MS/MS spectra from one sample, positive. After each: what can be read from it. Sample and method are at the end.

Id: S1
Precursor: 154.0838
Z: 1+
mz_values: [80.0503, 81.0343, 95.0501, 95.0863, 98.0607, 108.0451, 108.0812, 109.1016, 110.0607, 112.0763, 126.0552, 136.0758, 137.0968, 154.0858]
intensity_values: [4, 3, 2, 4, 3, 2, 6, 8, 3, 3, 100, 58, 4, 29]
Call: Tentative composition C6H13NNaO2+. Retention 2.1 min.

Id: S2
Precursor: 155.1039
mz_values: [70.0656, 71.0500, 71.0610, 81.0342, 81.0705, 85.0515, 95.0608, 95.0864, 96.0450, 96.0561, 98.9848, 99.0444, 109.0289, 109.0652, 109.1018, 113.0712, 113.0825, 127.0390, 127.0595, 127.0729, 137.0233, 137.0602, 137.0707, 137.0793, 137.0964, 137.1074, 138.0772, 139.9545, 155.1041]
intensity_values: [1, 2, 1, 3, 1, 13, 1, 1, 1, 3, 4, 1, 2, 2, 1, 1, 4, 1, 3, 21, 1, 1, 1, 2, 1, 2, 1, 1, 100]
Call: Tentatively 2-N-ethyl-1,3,5-triazine-2,4,6-triamine, CCNc1nc(N)nc(N)n1 (C5H10N6, [M+H]+). Retention 2.1 min.
Possible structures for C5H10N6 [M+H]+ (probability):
  2-N-ethyl-1,3,5-triazine-2,4,6-triamine, CCNc1nc(N)nc(N)n1: 0.60
  none of these: 0.40
Fragment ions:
  71.0610 C3H7N2+
  96.0561 C4H6N3+
  113.0825 C4H9N4+
  155.1041 C5H11N6+ (precursor)

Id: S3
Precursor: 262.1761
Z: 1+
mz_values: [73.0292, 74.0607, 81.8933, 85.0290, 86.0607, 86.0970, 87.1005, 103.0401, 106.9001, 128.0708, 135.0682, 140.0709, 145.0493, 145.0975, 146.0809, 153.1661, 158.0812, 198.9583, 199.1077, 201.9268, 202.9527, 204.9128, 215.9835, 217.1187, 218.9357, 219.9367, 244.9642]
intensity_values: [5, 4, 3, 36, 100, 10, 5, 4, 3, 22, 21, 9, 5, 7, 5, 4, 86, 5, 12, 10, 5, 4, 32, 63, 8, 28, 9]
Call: Tentative composition C11H24N3O4+. Retention 2.2 min.
Fragment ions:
  73.0292 C3H5O2+
  74.0607 C3H8NO+
  85.0290 C4H5O2+
  86.0607 C4H8NO+
  86.0970 C5H12N+
  128.0708 C6H10NO2+
  135.0682 C8H9NO+•
  140.0709 C7H10NO2+
  145.0493 C6H9O4+
  145.0975 C6H13N2O2+
  146.0809 C6H12NO3+
  158.0812 C7H12NO3+
  199.1077 C9H15N2O3+
  217.1187 C9H17N2O4+

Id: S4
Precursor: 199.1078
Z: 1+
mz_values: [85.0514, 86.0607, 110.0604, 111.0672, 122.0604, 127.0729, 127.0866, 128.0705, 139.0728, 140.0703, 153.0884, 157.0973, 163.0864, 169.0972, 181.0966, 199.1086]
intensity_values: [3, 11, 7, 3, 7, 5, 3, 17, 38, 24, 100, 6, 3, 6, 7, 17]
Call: Tentative composition C9H15N2O3+. Much of the strong signal is not assigned to this ion. Retention 2.2 min.

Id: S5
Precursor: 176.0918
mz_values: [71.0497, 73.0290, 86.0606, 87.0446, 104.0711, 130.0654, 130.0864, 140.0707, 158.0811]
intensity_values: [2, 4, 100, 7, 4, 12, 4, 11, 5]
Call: [M+H]+ of C7H13NO4; a weak lead is 4-(3-hydroxypropanoylamino)butanoic acid, O=C(O)CCCNC(=O)CCO or something close to it. Class: Carboxylic acids and derivatives. Retention 2.2 min.
Possible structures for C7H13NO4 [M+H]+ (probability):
  4-(3-hydroxypropanoylamino)butanoic acid, O=C(O)CCCNC(=O)CCO: 0.35
  CC(O)C(=O)NCCCC(=O)O (in silico): 0.06
  none of these: 0.59
Fragment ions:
  73.0290 C3H5O2+
  86.0606 C4H8NO+
  87.0446 C4H7O2+
  104.0711 C4H10NO2+
  140.0707 C7H10NO2+
  158.0811 C7H12NO3+

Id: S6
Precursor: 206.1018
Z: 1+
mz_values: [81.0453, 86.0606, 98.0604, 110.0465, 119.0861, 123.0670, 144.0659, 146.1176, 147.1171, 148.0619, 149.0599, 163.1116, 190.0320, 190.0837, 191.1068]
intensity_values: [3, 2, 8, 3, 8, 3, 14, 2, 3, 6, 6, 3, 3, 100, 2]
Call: Small ions: 148.0619 C6H6N5+, 144.0659 C6H10NO3+, 119.0861 C9H11+, 98.0604 C5H8NO+. Ranked ion formulas (unconfirmed): C8H16NO5+, score 0.22. Retention 2.3 min.

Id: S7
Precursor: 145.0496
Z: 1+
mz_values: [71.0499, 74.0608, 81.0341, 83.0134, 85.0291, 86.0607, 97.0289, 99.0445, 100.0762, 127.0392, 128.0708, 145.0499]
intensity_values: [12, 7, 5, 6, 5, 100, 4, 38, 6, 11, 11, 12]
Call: Ion formula C6H9O4+; adduct and structure open. Much of the strong signal is not assigned to this ion. Retention 2.3 min.

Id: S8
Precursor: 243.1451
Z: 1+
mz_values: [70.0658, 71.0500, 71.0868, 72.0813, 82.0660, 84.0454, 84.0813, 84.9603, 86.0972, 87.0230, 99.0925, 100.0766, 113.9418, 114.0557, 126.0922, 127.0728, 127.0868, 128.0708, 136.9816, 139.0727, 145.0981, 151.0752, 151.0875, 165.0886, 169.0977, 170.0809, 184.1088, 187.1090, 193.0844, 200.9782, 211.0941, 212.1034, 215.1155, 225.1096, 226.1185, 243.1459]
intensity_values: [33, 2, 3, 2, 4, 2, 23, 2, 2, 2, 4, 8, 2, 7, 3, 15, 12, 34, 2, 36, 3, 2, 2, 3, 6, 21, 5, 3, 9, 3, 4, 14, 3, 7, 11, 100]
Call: Tentative composition C10H19N4O3+. Retention 2.3 min.
Fragment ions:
  70.0658 C4H8N+
  71.0500 C4H7O+
  72.0813 C4H10N+
  82.0660 C5H8N+
  84.0454 C4H6NO+
  84.0813 C5H10N+
  86.0972 C5H12N+
  99.0925 C5H11N2+
  100.0766 C5H10NO+
  114.0557 C5H8NO2+
  126.0922 C7H12NO+
  127.0868 C6H11N2O+
  128.0708 C6H10NO2+
  145.0981 C6H13N2O2+
  151.0875 C8H11N2O+
  169.0977 C8H13N2O2+
  170.0809 C8H12NO3+
  184.1088 C8H14N3O2+
  187.1090 C8H15N2O3+
  193.0844 C9H11N3O2+•
  212.1034 C9H14N3O3+
  226.1185 C10H16N3O3+
  243.1459 C10H19N4O3+ (precursor)

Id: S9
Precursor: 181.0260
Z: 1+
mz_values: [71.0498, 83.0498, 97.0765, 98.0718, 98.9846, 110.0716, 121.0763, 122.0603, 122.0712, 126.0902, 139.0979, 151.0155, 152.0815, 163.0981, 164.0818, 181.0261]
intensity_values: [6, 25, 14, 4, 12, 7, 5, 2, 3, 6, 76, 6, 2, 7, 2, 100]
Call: Tentative composition C5H10O5P+. This spectrum alone may not be enough to confirm it. Retention 2.4 min.

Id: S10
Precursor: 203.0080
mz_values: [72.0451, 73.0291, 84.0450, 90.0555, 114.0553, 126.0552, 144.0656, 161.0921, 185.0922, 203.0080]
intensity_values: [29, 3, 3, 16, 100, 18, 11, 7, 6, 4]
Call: Unknown. Retention 2.4 min.

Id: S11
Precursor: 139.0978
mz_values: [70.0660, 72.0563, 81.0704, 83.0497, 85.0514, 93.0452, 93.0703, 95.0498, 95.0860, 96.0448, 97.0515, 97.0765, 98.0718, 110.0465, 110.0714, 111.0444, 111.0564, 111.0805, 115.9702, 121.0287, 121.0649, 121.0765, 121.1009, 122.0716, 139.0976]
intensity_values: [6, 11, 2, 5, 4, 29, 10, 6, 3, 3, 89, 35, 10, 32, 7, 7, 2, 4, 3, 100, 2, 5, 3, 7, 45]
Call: Likely formula C6H10N4 ([M+H]+, ion C6H11N4+). Retention 2.4 min.
Fragment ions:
  70.0660 C4H8N+
  93.0452 C5H5N2+
  97.0765 C5H9N2+
  98.0718 C4H8N3+
  110.0714 C5H8N3+
  122.0716 C6H8N3+
  139.0976 C6H11N4+ (precursor)

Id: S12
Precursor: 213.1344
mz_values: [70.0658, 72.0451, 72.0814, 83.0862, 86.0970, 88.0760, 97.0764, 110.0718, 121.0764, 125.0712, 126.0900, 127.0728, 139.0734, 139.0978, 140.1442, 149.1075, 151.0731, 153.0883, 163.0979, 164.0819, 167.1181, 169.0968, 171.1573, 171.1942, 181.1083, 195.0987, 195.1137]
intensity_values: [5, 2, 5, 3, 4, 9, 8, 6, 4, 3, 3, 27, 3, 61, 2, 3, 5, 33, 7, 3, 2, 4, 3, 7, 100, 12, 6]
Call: Tentative composition C9H17N4O2+. This spectrum alone may not be enough to confirm it. Retention 2.4 min.
Fragment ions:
  70.0658 C4H8N+
  72.0814 C4H10N+
  88.0760 C4H10NO+
  97.0764 C5H9N2+
  110.0718 C5H8N3+
  139.0978 C6H11N4+
  163.0979 C8H11N4+
  169.0968 C8H13N2O2+
  181.1083 C8H13N4O+

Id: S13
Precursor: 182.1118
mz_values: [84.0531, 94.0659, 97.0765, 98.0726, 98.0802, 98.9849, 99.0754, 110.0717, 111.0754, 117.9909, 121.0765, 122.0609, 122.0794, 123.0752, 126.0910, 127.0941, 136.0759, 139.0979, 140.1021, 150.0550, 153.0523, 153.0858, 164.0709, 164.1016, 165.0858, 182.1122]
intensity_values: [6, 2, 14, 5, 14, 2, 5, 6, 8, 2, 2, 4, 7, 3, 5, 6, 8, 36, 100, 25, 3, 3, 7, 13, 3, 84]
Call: Ion formula C8H13N4O+; adduct and structure open. What was isolated is the M+1 isotope of that ion. Retention 2.5 min.

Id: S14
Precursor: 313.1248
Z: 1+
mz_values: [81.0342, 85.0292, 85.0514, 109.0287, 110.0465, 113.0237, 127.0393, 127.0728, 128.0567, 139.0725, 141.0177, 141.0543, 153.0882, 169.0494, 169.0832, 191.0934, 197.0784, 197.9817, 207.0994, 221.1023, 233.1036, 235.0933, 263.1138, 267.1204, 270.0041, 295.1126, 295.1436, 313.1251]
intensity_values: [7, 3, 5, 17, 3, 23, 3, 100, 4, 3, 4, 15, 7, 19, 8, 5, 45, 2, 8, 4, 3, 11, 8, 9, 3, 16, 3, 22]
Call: Small ions: 113.0237 C5H5O3+, 109.0287 C6H5O2+. Ranked ion formulas (unconfirmed): C13H22NaO7+, score 0.34. Retention 2.5 min.

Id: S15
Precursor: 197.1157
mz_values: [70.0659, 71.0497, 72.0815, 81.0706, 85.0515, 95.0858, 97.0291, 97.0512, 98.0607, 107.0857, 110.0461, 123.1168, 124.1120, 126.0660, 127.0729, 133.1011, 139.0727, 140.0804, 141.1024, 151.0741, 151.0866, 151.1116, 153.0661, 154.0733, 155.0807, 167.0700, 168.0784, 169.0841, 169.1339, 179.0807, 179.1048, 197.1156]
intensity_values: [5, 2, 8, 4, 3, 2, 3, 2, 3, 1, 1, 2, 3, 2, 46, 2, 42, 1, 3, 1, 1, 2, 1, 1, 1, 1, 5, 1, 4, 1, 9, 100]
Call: Likely formula C7H12N6O ([M+H]+, ion C7H13N6O+). Retention 2.6 min.
Fragment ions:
  70.0659 C4H8N+
  72.0815 C4H10N+
  179.1048 C7H11N6+
  197.1156 C7H13N6O+ (precursor)

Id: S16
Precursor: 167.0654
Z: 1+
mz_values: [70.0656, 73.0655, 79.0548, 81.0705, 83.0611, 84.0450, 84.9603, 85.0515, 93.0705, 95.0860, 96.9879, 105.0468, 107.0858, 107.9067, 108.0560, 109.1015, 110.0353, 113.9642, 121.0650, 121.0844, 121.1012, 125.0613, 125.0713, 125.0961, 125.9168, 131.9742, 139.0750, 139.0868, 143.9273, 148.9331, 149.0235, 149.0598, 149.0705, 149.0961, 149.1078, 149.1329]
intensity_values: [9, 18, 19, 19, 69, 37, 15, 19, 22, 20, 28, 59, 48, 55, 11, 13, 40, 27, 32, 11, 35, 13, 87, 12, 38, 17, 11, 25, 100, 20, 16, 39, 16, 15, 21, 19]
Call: Small ions: 107.0858 C8H11+, 93.0705 C7H9+, 81.0705 C6H9+, 79.0548 C6H7+. Retention 2.6 min.

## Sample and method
Listed for the study as a whole: Fungi, Bacteria, Eukaryota
Preparation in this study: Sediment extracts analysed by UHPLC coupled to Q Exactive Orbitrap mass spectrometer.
Method: UHPLC Q Exactive Orbitrap
Material: ocean sediment
Title: Ocean Sediments
Accession: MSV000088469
